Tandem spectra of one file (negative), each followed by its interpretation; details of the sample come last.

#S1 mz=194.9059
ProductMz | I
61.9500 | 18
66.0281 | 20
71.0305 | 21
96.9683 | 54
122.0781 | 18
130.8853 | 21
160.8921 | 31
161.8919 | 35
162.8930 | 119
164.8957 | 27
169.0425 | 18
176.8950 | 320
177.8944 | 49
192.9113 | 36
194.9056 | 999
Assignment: Reads as inorganic or metal-containing ion. Confidence 0.80. Retention 944 s. CE 24.

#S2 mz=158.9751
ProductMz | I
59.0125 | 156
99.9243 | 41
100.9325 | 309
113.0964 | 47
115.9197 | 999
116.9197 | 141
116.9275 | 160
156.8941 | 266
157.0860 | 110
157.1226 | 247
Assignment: Reads as inorganic or metal-containing ion. Confidence 0.80. The spectrum may be mixed. Retention 944 s. CE 24.

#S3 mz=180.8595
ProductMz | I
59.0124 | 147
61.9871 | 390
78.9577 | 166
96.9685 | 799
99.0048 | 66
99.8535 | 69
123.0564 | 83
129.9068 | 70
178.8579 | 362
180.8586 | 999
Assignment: Reads as inorganic or metal-containing ion. Confidence 0.80. Retention 947 s. CE 24.

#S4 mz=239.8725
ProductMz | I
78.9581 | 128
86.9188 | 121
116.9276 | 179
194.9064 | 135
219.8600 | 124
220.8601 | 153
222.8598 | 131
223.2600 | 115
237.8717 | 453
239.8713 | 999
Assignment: Reads as inorganic or metal-containing ion. Confidence 0.65. Retention 945 s. CE 24.

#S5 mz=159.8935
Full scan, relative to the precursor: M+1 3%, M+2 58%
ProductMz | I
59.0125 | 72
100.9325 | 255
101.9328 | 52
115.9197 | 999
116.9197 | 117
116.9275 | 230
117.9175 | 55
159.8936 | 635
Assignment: Reads as inorganic or metal-containing ion. Confidence 0.80. Retention 945 s. CE 24.

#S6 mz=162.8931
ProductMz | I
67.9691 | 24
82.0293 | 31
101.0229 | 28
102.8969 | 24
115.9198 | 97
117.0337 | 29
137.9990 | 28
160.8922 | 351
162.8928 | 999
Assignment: Reads as inorganic or metal-containing ion. Confidence 0.65. Retention 945 s. CE 24.

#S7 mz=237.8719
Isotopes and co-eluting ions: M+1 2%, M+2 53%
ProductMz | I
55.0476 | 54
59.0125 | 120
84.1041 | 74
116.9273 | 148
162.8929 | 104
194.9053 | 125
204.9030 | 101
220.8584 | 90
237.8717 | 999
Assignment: Reads as inorganic or metal-containing ion. Confidence 0.65. Retention 944 s. CE 24.

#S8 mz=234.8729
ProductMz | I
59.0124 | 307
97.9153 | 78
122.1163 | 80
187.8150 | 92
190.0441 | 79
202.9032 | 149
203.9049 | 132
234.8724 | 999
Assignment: Reads as inorganic or metal-containing ion. This scan alone may not settle the call. Confidence 0.78. Retention 944 s. CE 24.

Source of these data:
Source: Homo sapiens
MS platform: Thermo Q Exactive Orbitrap
Sample metadata: material: cultured cells; strain: K562; genotype: IFITM3 overexpression; chromatography: Reversed phase; ACQUITY UPLC HSS T3 (150 x 2.1mm,1.8um); group: K562 Oe-IFITM3
Title: IFN-inducible phospholipid levels govern endosomal antiviral immunity
